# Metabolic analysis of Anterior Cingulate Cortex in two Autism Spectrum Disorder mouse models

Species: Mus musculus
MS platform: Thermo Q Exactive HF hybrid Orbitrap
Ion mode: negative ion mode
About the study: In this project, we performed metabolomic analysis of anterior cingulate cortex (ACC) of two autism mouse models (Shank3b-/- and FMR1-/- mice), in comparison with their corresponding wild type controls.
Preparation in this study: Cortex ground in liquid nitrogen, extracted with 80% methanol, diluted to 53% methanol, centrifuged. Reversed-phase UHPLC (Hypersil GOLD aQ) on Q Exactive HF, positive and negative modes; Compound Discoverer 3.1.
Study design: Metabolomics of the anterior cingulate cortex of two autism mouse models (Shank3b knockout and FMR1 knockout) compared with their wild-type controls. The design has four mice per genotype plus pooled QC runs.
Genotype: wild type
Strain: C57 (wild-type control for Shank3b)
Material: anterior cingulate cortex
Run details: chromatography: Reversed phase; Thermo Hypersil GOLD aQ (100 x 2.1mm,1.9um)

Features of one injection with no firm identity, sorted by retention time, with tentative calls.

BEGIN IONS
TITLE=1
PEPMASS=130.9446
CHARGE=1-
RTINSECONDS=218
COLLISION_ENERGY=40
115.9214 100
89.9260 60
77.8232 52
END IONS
Reads as inorganic or metal-containing ion. A better scan would help confirm this. (p = 0.78)

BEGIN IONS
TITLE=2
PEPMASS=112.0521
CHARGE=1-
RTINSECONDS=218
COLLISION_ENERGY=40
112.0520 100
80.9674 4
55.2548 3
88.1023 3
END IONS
Tentative composition C4H6N3O-. A better scan would help confirm this.

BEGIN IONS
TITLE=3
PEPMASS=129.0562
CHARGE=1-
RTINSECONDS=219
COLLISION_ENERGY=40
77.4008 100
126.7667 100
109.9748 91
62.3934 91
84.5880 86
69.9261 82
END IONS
Ion formula C6H9O3-; adduct and structure open. A better scan would help confirm this. Much of the strong signal is not assigned to this ion.

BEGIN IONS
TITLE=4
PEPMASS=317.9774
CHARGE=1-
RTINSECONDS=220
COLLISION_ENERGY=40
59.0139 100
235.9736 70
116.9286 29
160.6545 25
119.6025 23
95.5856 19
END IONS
Probably not a sample metabolite as such: salt cluster ion, C6H11NO8PNaK-. (p = 0.83)

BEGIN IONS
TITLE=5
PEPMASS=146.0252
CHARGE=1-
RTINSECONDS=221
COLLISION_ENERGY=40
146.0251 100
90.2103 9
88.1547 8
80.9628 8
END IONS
Tentative composition C8H4NO2-. A better scan would help confirm this.

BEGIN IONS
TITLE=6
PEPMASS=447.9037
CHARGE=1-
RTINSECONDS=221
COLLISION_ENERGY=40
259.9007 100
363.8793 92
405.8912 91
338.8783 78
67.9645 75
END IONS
Reads as inorganic or metal-containing ion. (p = 0.65)

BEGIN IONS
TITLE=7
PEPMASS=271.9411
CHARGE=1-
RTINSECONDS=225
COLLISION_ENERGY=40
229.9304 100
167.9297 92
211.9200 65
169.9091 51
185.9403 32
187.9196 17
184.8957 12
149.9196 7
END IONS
Reads as inorganic or metal-containing ion. (p = 0.80)

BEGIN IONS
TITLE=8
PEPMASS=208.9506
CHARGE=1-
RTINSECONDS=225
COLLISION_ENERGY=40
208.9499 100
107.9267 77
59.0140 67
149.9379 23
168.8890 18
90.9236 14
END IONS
Reads as inorganic or metal-containing ion. (p = 0.80)
